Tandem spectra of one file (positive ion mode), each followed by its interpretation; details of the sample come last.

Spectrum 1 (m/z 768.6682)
768.6664,100 (precursor)
151.0742,16 (C9H11O2+)
627.5313,8
751.6368,8 (C53H83O2+)
523.4736,5 (C36H61NO+•)
495.4406,5 (C34H57NO+•)
191.1066,2 (C12H15O2+)
653.5455,2
205.1214,2 (C13H17O2+)
163.1477,2 (C12H19+)
467.4043,1
551.4972,1
177.1638,1 (C13H21+)
149.1323,1 (C11H17+)
Tentative composition C53H86NO2+. Class: Prenol lipids. Confidence 0.88. Elutes at 10.1 min.

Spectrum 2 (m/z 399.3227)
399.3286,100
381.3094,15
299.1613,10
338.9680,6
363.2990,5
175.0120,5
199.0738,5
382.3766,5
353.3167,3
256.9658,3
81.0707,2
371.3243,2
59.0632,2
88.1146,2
Mass differences fit CH2O2 to 353.3167. Fragments with one fitting formula: 81.0707 C6H9+. Elutes at 4.2 min.

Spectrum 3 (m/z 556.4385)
556.4410,100 (precursor)
371.2277,21 (C16H35O9+)
539.4158,8 (C28H59O9+)
133.0857,4 (C6H13O3+)
413.2690,3
177.1110,3 (C8H17O4+)
278.1501,2
89.0597,2 (C4H9O2+)
301.1414,2
[M+NH4]+ of C28H58O9; a weak lead is Octaethylene glycol monododecyl ether, CCCCCCCCCCCCOCCOCCOCCOCCOCCOCCOCCOCCO or something close to it. Confidence 0.51. Elutes at 12.3 min.
Possible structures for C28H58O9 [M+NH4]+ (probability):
Octaethylene glycol monododecyl ether, CCCCCCCCCCCCOCCOCCOCCOCCOCCOCCOCCOCCO 0.40
not listed 0.60

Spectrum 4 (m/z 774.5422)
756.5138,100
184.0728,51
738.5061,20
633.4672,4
Tentative composition C45H77NO7P+. Elutes at 3.5 min.

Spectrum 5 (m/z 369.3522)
369.3524,100 (precursor)
266.9780,12
301.1411,8
88.1132,8
161.1319,7 (C12H17+)
147.1168,6 (C11H15+)
89.1159,5
164.9539,5
135.1169,4 (C10H15+)
243.2104,3 (C18H27+)
175.1485,3 (C13H19+)
215.1797,3 (C16H23+)
149.1314,2 (C11H17+)
287.2728,2 (C21H35+)
The ion is C27H45+. Class: Steroids and steroid derivatives. Confidence 0.98. Elutes at 12.0 min.

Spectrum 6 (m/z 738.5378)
738.5378,100 (precursor)
184.0734,16 (C5H15NO4P+)
597.4790,14
730.5385,8
555.4374,3
549.4877,3 (C35H65O4+)
375.2548,2
679.4261,2
679.4528,1
595.4688,1
728.5327,1
Tentative composition C42H77NO7P+. Confidence 0.52. Elutes at 5.5 min.

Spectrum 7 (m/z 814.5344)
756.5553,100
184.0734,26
Tentative composition C45H78NNaO8P+. Another ion of the same compound would help confirm this. Elutes at 5.7 min.

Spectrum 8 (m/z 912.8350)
912.8234,100
627.5309,96 (C41H71O4+)
655.5652,17 (C43H75O4+)
341.3005,6
599.4985,5
Tentative composition C59H110NO5+. This scan alone may not settle the call. Confidence 0.55. Elutes at 11.1 min.

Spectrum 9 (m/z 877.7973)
877.7927,100 (precursor)
578.5132,15 (C36H68NO4+)
577.5093,14
604.5305,9 (C38H70NO4+)
576.5098,8
603.5236,7 (C38H69NO4+•)
605.5371,6 (C38H71NO4+•)
579.5311,5 (C37H71O4+)
606.5424,4 (C38H72NO4+)
580.5244,4
602.5209,4
860.7650,3 (C54H102NO6+)
575.5042,3 (C37H67O4+)
842.7946,1
Tentative composition C54H105N2O6+. Another ion of the same compound would help confirm this. Confidence 0.66. Elutes at 10.4 min.

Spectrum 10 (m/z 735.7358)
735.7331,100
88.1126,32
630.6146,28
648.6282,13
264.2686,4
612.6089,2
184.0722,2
Fragments with one fitting formula: 88.1126 C5H14N+. Tentative formulas, best first: C47H95N2O3+ 0.19. Elutes at 8.4 min.

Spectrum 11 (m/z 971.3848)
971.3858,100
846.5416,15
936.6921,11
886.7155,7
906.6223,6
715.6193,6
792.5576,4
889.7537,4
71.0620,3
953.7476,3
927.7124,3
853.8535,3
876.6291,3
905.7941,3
No annotation. Elutes at 10.4 min.

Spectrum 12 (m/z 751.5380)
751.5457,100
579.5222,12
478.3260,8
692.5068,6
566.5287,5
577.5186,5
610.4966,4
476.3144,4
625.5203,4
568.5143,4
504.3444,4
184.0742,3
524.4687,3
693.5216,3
Tentative composition C40H78O10P+. The selected precursor is its M+2 isotope peak. Elutes at 5.9 min.

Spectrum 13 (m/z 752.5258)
752.5227,100 (precursor)
184.0736,18 (C5H15NO4P+)
569.5345,2
693.5317,2
611.5067,2
734.4897,1
611.4810,1 (C36H68O5P+)
693.4936,1
750.1201,1
Tentative composition C42H75NO8P+. This scan alone may not settle the call. Confidence 0.71. Elutes at 4.8 min.

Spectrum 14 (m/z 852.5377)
852.5344,100 (precursor)
793.4581,19 (C41H71NaO11P+)
669.4657,10
834.5250,2 (C44H78NNaO10P+)
184.0713,2
Ion C44H80NNaO11P+, likely [M+Na]+ of C44H80NO11P; structure open. Confidence 0.75. Elutes at 3.2 min.
Possible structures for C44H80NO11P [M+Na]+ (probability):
p-isopge2-pc, CCCCCCCCCCCCCCCC(=O)OCC(COP(=O)([O-])OCC[N+](C)(C)C)OC(=O)CCCC=CCC1C(=O)CC(O)C1C=CC(O)CCCCC 0.09
CCCCCC=CCC(O)C(O)CCCCCCCC(=O)OCC(COP(=O)([O-])OCC[N+](C)(C)C)OC(=O)CCCCCCCCc1oc(CCC)c(C)c1C 0.05
CCCCCC=CCC(O)C(O)CCCCCCCC(=O)OC(COC(=O)CCCCCCCCc1oc(CCC)c(C)c1C)COP(=O)([O-])OCC[N+](C)(C)C 0.04
CCCCCCCCCCCCCCCC(=O)OCC(COP(=O)([O-])OCC[N+](C)(C)C)OC(=O)CCCC=CCC(C(C)=O)C(C=O)C=CC(O)CCCCC 0.04
not listed 0.78

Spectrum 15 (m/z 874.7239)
874.7249,100 (precursor)
184.0727,10 (C5H15NO4P+)
689.6425,4 (C45H85O4+)
59.0625,1
Tentative composition C50H101NO8P+. Class: Glycerophospholipids. Confidence 0.68. Elutes at 9.0 min.

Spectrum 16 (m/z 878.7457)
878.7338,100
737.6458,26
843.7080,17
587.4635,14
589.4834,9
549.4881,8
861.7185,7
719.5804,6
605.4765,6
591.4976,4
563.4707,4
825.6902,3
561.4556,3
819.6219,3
Mass differences fit NH3 to 861.7185, H2O + NH3 to 843.7080. Elutes at 8.4 min.

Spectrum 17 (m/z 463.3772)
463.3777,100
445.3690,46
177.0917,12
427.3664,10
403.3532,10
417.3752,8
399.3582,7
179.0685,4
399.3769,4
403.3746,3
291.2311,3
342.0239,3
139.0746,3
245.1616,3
Tentative formulas, best first: C29H51O4+ 0.93. Top candidate: [M+H]+ of C29H50O4. If C29H51O4+: fragment formulas: 445.3690 C29H49O3+, 291.2311 C19H31O2+, 177.0917 C11H13O2+, 139.0746 C8H11O2+. Elutes at 5.0 min.

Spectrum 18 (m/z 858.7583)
858.7538,100 (precursor)
587.5107,5
561.4861,5 (C36H65O4+)
613.5169,4 (C40H69O4+)
535.4696,3 (C34H63O4+)
563.4985,3
585.4826,3
773.6373,3
573.4810,2
601.5284,2
599.5168,2
841.7268,2 (C54H97O6+)
509.4521,2
599.4921,2 (C38H65NO4+•)
Tentative composition C54H100NO6+. Confidence 0.81. Elutes at 10.1 min.

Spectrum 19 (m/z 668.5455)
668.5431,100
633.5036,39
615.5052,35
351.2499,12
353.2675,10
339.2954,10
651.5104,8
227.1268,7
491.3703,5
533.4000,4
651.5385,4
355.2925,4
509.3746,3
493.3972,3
Tentative composition C39H74NO7+. The call may need more than this one scan. Elutes at 4.9 min.

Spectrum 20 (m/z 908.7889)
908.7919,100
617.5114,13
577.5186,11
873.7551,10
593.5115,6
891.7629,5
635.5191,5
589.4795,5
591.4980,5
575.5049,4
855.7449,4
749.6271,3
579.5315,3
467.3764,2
Mass differences fit NH3 to 891.7629. Elutes at 9.1 min.

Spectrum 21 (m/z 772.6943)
369.3509,100 (C27H45+)
772.6968,62 (precursor)
Probably CE 26:5, C53H86O2, as [M+NH4]+. Confidence 0.74. Elutes at 11.2 min.

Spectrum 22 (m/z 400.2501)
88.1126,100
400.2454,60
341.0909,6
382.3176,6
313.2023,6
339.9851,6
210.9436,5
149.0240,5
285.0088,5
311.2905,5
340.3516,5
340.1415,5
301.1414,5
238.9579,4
Fragments with one fitting formula: 88.1126 C5H14N+. Tentative formulas, best first: C24H34NO4+ 0.09. Elutes at 12.4 min.

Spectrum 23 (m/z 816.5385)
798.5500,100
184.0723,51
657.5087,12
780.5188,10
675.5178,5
Tentative composition C43H79NO11P+. Elutes at 3.6 min.

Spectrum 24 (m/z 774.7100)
369.3517,100 (C27H45+)
774.7121,65 (precursor)
731.4961,5
A weak lead: CE 26:4, C53H88O2, [M+NH4]+. Confidence 0.64. Elutes at 11.5 min.

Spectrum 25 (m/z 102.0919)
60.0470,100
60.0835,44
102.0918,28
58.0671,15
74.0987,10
Tentative composition C5H12NO+. Elutes at 9.9 min.

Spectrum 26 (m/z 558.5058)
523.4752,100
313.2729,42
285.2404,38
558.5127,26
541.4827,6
The ion is C33H68NO5+. Elutes at 7.4 min.

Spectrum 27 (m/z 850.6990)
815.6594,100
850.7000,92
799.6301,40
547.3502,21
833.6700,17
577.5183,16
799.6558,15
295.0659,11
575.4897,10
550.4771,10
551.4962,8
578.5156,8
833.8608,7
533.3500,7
Mass differences fit NH3 to 833.6700, H2O + NH3 to 815.6594. Elutes at 10.1 min.

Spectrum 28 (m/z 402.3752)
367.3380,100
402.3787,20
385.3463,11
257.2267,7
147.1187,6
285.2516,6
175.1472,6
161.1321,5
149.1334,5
Mass differences fit NH3 to 385.3463, H2O + NH3 to 367.3380. Elutes at 5.3 min.

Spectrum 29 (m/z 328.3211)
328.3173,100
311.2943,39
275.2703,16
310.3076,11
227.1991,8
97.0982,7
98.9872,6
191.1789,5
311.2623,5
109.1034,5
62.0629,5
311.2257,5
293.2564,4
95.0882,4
Mass differences fit NH3 to 311.2943. Elutes at 3.3 min.

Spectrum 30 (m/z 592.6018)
574.5923,100 (C39H76NO+)
252.2667,47 (C17H34N+)
560.5619,27
592.6090,23
534.3455,14
532.5364,12
575.5917,11
314.3470,8
557.5263,7
575.5607,6
252.2924,5
575.4731,5
574.4849,5
574.5493,5
Tentative composition C39H78NO2+. Confidence 0.66. Elutes at 8.7 min.

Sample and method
Source: Mus musculus
Sample: material: macrophages; genotype: wild type; method: QTOF positive mode
Dataset: Metabolomics Workbench ST000684 - GNPS - Effect of fatty acids on macrophage (wild type versus knockout) lipid levels
MassIVE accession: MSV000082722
